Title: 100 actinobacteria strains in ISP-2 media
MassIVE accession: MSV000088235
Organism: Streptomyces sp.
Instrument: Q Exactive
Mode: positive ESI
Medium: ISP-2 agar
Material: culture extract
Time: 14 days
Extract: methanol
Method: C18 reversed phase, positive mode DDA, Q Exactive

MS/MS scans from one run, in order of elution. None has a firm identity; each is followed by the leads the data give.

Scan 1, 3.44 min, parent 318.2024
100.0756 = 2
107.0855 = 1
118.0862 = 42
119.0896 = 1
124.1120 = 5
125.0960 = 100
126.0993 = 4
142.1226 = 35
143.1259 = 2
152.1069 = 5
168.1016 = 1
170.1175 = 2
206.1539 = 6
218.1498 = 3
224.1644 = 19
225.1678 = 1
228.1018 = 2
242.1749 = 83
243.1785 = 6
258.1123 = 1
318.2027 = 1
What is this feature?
Low-mass fragments fit 124.1120 C8H14N+, 118.0862 C5H12NO2+. Formula candidates: C14H28N3O5+ (83% of fragment height). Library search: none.

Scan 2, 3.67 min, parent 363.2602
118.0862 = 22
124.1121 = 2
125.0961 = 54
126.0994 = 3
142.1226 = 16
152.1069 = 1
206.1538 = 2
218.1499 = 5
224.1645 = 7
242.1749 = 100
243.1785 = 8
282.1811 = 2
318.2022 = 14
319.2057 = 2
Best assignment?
Losses from the precursor: C2H7N to 318.2022. Formula candidates: C16H35N4O5+ (87% of fragment height). Top candidate: [M+H]+ of C16H34N4O5. Under C16H35N4O5+: main product ions: 318.2022 C14H28N3O5+, 242.1749 C13H24NO3+, 224.1645 C13H22NO2+, 218.1499 C9H20N3O3+, 142.1226 C8H16NO+, 125.0961 C8H13O+, 118.0862 C5H12NO2+. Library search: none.

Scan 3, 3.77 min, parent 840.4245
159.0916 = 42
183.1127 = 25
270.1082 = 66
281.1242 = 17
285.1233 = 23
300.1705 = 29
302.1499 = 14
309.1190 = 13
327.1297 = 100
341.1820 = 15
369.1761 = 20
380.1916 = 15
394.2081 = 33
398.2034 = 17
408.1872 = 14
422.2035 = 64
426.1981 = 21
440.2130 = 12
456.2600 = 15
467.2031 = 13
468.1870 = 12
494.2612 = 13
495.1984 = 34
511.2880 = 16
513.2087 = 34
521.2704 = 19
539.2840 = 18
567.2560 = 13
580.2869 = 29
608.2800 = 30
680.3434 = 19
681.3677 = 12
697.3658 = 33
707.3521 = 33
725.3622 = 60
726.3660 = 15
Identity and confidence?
Low-mass fragments fit 159.0916 C10H11N2+. Formula: undetermined. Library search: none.

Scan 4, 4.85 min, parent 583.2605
121.0284 = 3
123.0803 = 1
125.0962 = 2
166.0862 = 1
168.1019 = 3
176.0706 = 6 = C10H10NO2+
204.0656 = 7 = C11H10NO3+
286.1650 = 6 = C14H24NO5+
312.1805 = 2
345.1806 = 3
362.1921 = 7 = C15H28N3O7+
369.2022 = 2
371.1598 = 2
388.2079 = 2
389.1712 = 3
421.2081 = 16 = C20H29N4O6+
422.2112 = 2
445.2292 = 3
447.1869 = 5
463.2394 = 3
465.1981 = 12 = C21H29N4O8+
466.2016 = 1
489.2234 = 18 = C25H33N2O8+
490.2268 = 2
565.2505 = 100 = C26H37N4O10+
566.2536 = 16
What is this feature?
Tentative composition C26H39N4O11+.

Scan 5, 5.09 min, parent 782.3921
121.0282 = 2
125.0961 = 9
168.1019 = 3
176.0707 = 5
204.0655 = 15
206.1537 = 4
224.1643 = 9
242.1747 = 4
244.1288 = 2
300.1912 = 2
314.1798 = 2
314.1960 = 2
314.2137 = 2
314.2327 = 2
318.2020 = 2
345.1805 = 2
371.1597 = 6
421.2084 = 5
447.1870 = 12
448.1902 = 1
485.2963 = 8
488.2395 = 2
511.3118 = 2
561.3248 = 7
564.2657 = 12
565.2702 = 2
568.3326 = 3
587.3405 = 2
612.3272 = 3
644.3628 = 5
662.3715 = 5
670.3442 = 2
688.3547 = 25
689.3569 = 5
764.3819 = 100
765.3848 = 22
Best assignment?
Losses from the precursor: H2O to 764.3819. Low-mass fragments fit 125.0961 C8H13O+. Formula: undetermined. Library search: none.

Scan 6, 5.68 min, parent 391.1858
107.0855 = 4 = C8H11+
109.0648 = 1
109.1012 = 1 = C8H13+
111.0804 = 1
113.0596 = 1 = C6H9O2+
121.0283 = 13 = C7H5O2+
135.0805 = 1
149.0233 = 1 = C8H5O3+
152.1069 = 1 = C9H14NO+
153.0909 = 2 = C9H13O2+
169.0857 = 1
170.1175 = 13 = C9H16NO2+
171.1211 = 1
176.0705 = 17 = C10H10NO2+
177.0738 = 1
178.0501 = 1 = C9H8NO3+
178.0861 = 3 = C10H12NO2+
180.1018 = 1 = C10H14NO2+
188.1280 = 11 = C9H18NO3+
196.1330 = 2 = C11H18NO2+
204.0655 = 15 = C11H10NO3+
205.0688 = 1
210.1127 = 1 = C11H16NO3+
214.1437 = 16 = C11H20NO3+
215.1480 = 1
221.0920 = 8 = C11H13N2O3+
222.0760 = 2 = C11H12NO4+
235.1440 = 1
236.1281 = 4 = C13H18NO3+
253.1545 = 2 = C13H21N2O3+
271.1651 = 9 = C13H23N2O4+
272.1684 = 1
347.1605 = 2 = C18H23N2O5+
355.1651 = 1 = C20H23N2O4+
373.1761 = 2 = C20H25N2O5+
391.1863 = 100 = C20H27N2O6+ (precursor)
What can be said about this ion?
Likely formula C20H26N2O6 ([M+H]+, ion C20H27N2O6+).

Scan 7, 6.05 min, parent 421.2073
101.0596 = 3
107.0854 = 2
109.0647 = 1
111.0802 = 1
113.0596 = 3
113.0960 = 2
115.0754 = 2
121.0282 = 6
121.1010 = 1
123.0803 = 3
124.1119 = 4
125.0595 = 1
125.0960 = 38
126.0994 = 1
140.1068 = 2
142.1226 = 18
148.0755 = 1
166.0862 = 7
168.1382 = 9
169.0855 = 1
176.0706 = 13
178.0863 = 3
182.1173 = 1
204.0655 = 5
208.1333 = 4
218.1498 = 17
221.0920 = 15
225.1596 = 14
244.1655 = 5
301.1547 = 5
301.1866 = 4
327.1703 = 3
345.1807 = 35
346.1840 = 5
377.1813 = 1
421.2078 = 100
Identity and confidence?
Low-mass fragments fit 124.1119 C8H14N+, 107.0854 C8H11+. Formula candidates: C20H29N4O6+ (100% of fragment height). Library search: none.

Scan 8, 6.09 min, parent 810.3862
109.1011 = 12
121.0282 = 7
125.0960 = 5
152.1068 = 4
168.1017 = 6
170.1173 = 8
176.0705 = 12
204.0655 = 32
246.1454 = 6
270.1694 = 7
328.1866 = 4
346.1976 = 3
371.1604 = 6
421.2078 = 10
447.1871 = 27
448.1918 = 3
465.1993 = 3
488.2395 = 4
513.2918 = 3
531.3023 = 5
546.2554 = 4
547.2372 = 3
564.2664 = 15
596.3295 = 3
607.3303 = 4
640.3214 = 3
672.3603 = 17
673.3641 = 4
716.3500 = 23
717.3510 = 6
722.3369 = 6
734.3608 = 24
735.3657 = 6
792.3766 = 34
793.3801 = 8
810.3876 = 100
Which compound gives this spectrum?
Losses from the precursor: H2O to 792.3766. Low-mass fragments fit 109.1011 C8H13+. Formula: undetermined. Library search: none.

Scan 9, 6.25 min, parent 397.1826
101.0597 = 1
107.0854 = 2
109.0647 = 2
111.0806 = 1
113.0594 = 3 = C6H9O2+
115.0752 = 2
121.1009 = 1
123.0415 = 2
123.0803 = 3 = C8H11O+
123.1167 = 3 = C9H15+
137.0572 = 2
137.1323 = 4 = C10H17+
141.0158 = 8 = C4H6NaO4+
141.0909 = 1
147.1167 = 2
163.1126 = 1
165.1271 = 6 = C11H17O+
180.1544 = 1
181.0838 = 1
193.0831 = 2
197.1535 = 9 = C12H21O2+
209.0784 = 6 = C9H14NaO4+
219.1355 = 36 = C12H20NaO2+
220.1387 = 2
237.1097 = 2 = C11H18NaO4+
237.1458 = 2
260.1609 = 1
267.1200 = 2 = C12H20NaO5+
279.1565 = 58 = C14H24NaO4+
280.1598 = 6
295.1404 = 1
297.1668 = 3 = C14H26NaO5+
337.1620 = 9 = C16H26NaO6+
397.1831 = 100 = C18H30NaO8+ (precursor)
What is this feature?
Tentative composition C18H30NaO8+.

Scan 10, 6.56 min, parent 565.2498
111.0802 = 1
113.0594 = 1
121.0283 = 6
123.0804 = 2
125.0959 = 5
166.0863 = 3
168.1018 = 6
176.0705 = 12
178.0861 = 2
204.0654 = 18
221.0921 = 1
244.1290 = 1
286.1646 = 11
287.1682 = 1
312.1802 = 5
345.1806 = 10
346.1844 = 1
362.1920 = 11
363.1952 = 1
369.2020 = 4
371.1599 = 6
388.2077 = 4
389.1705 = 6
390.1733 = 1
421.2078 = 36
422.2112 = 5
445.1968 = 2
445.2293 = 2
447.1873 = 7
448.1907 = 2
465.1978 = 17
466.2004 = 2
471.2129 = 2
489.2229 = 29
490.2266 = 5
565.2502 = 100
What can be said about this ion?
Formula candidates: C26H37N4O10+ (100% of fragment height). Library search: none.

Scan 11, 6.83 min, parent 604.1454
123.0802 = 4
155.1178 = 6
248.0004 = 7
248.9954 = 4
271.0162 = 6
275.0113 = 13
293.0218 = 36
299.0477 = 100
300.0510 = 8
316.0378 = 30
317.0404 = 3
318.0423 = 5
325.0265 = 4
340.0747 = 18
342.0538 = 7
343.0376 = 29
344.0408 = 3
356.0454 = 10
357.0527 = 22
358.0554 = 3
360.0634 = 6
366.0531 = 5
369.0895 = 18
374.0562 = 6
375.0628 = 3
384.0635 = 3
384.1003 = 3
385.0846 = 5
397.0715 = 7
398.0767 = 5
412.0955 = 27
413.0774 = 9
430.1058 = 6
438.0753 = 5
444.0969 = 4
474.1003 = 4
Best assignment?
Formula candidates: C19H30N3O19+ (100% of fragment height). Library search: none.

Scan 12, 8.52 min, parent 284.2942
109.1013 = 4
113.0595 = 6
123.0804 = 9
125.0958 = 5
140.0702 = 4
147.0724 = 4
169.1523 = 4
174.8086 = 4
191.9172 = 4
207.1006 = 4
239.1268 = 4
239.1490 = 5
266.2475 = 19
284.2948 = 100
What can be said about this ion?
Tentative composition C18H38NO+. This scan alone may not settle the call.
